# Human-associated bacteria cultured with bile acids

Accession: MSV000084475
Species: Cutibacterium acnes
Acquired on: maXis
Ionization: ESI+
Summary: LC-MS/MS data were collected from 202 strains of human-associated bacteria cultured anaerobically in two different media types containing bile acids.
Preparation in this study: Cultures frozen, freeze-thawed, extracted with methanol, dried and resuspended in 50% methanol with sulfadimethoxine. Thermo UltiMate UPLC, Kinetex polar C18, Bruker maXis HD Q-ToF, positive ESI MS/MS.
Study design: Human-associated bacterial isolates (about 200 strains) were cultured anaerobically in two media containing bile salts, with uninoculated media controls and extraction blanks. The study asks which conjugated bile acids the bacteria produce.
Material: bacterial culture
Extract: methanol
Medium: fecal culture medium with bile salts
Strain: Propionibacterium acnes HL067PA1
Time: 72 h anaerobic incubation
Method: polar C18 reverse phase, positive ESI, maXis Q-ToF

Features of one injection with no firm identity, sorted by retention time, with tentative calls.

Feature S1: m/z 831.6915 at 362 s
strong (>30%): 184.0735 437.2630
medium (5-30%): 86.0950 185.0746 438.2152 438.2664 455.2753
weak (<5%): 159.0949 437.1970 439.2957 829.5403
Ion formula probably C47H96N2O7P+. A better scan would help confirm this.

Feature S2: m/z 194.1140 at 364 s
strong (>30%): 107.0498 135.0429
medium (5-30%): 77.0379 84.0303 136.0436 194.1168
No confident match or formula.

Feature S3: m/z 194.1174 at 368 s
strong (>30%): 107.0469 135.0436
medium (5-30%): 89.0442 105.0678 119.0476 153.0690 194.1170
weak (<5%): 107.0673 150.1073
The ion is C11H16NO2+. A better scan would help confirm this. Estimated probability 0.98.
Candidates for C11H16NO2 [M]+, with the chance of each: (4-carboxyphenyl)methyl-trimethylazanium, C[N+](C)(C)Cc1ccc(C(=O)O)cc1: 0.24; not listed: 0.76
Annotated peaks: 135.0436: C8H7O2+ loss of C3H9N; 194.1170: C11H16NO2+ (precursor)

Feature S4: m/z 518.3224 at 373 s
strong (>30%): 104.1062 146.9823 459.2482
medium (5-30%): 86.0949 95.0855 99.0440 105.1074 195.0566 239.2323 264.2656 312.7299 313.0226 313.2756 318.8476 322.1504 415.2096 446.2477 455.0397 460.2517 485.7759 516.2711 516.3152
A weak lead: LPC 16:0, C24H50NO7P, [M+Na]+. Estimated probability 0.67.
Annotated peaks: 95.0855: C7H11+; 99.0440: C5H7O2+; 104.1062: C5H14NO+; 146.9823: C2H5NaO4P+; 264.2656: C16H35NNa+; 459.2482: C21H41NaO7P+ loss of C3H9N

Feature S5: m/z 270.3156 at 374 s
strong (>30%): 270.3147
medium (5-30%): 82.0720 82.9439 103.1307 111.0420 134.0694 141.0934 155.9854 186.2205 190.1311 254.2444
The ion is C18H40N+.

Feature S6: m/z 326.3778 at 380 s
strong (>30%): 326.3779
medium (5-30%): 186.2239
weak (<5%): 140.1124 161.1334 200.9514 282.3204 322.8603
Ion formula probably C22H48N+.

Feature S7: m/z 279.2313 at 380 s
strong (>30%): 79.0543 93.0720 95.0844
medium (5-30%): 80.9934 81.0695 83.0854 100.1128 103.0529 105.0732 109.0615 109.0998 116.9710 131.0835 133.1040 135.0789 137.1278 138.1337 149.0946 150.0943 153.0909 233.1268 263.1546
The ion is C18H31O2+.

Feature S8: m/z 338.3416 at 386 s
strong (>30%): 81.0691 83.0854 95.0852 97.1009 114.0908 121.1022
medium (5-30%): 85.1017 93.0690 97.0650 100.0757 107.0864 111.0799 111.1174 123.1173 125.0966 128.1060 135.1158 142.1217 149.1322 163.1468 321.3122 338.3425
C22H44NO+; most likely C22H43NO as [M+H]+. No structure assigned. Class: Fatty Acyls. Estimated probability 0.96.
Annotated peaks: 81.0691: C6H9+; 83.0854: C6H11+; 85.1017: C6H13+; 93.0690: C7H9+; 95.0852: C7H11+; 97.0650: C6H9O+; 97.1009: C7H13+; 100.0757: C5H10NO+; 111.0799: C7H11O+; 111.1174: C8H15+; 114.0908: C6H12NO+; 123.1173: C9H15+; 125.0966: C8H13O+; 128.1060: C7H14NO+; 135.1158: C10H15+; 142.1217: C8H16NO+ loss of C14H28; 149.1322: C11H17+ loss of C11H27NO; 338.3425: C22H44NO+ (precursor)

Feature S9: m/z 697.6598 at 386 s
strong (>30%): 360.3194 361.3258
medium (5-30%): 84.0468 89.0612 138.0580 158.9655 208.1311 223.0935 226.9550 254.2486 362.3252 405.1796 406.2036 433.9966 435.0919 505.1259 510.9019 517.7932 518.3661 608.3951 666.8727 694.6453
Ion formula probably C44H86N2NaO2+. A better scan would help confirm this. Some main peaks are unassigned, so the spectrum may be mixed.

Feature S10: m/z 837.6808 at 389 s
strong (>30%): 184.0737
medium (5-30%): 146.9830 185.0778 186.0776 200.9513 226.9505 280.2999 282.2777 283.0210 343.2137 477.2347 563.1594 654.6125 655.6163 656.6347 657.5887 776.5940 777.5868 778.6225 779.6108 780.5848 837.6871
Ion formula probably C47H95N2NaO6P+. A better scan would help confirm this. Estimated probability 0.72.
Annotated peaks: 146.9830: C4H4O4P+; 280.2999: C19H38N+; 282.2777: C18H36NO+; 656.6347: C44H82NO2+ loss of C3H13NNaO4P; 657.5887: C40H78N2NaO3+ loss of C7H17O3P; 837.6871: C47H95N2NaO6P+ (precursor)

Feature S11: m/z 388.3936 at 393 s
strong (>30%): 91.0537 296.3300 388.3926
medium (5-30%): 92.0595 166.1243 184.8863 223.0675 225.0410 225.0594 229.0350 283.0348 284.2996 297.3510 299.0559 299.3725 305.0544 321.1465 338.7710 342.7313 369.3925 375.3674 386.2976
[M]+ of C27H50N; a weak lead is N-Benzyldimethylstearyl ammonium, CCCCCCCCCCCCCCCCCC[N+](C)(C)Cc1ccccc1 or something close to it. Class: Benzene and substituted derivatives. Estimated probability 0.58.
Candidates for C27H50N [M]+, with the chance of each: N-Benzyldimethylstearyl ammonium, CCCCCCCCCCCCCCCCCC[N+](C)(C)Cc1ccccc1: 0.58; benzyl-methyl-octyl-undecylazanium, CCCCCCCCCCC[N+](C)(CCCCCCCC)Cc1ccccc1: 0.05; not listed: 0.37
Annotated peaks: 91.0537: C7H7+; 296.3300: C20H42N+ loss of C7H8; 297.3510: C21H45+ loss of C6H5N; 388.3926: C27H50N+ (precursor)

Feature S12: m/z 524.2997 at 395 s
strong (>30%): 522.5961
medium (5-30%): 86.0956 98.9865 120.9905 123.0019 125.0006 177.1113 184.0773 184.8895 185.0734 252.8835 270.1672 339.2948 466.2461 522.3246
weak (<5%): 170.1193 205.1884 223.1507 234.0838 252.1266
The ion is C24H47NO9P+. A better scan would help confirm this. Some main peaks are unassigned, so the spectrum may be mixed.

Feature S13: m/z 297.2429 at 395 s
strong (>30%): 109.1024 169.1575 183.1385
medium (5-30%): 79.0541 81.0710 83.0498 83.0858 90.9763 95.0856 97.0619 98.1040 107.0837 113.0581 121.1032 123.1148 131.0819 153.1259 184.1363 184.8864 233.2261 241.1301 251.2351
The ion is C18H33O3+.

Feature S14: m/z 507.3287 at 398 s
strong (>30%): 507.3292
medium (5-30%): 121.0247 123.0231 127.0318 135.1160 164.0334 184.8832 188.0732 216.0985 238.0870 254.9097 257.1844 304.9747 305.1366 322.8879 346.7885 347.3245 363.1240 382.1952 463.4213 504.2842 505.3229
Ion formula probably C29H47O7+. A better scan would help confirm this.

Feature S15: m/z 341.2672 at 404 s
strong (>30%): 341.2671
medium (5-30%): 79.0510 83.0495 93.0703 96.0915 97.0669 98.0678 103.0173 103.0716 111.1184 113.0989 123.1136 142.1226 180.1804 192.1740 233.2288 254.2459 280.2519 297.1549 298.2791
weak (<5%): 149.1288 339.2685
Ion formula probably C20H37O4+. A better scan would help confirm this.

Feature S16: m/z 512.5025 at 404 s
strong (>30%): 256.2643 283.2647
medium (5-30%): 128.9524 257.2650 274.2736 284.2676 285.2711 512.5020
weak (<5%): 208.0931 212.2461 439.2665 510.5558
The ion is C32H66NO3+. A better scan would help confirm this.

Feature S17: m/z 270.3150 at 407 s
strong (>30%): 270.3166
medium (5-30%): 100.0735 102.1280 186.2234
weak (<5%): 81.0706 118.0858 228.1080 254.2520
The ion is C18H40N+.

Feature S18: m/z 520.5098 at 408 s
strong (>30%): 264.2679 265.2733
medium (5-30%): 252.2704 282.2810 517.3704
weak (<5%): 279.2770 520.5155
The ion is C34H66NO2+. Class: Sphingolipids. A better scan would help confirm this. Estimated probability 0.97.
Annotated peaks: 264.2679: C18H34N+

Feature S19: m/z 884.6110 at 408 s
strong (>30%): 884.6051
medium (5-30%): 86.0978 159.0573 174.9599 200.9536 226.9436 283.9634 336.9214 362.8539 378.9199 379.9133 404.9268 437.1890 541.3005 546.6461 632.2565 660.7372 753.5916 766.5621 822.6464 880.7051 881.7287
Ion formula probably C46H87NNaO13+. This ion alone may not settle the call.

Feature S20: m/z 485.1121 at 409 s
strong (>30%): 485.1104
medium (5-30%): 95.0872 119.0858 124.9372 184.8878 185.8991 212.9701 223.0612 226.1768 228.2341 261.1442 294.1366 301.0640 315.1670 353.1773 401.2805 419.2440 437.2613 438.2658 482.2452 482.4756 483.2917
Ion formula probably C23H21F3N2NaO3S+. This ion alone may not settle the call.

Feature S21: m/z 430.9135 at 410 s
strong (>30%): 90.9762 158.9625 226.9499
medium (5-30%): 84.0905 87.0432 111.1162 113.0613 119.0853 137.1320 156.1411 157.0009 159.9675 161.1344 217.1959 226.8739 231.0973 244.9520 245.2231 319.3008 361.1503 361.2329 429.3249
Reads as inorganic or metal-containing ion. Estimated probability 0.80.

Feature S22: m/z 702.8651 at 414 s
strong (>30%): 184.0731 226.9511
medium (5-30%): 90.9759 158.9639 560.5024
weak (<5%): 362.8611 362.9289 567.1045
Reads as salt cluster ion (C10O10F15Na6+). A better scan would help confirm this. Estimated probability 0.77.
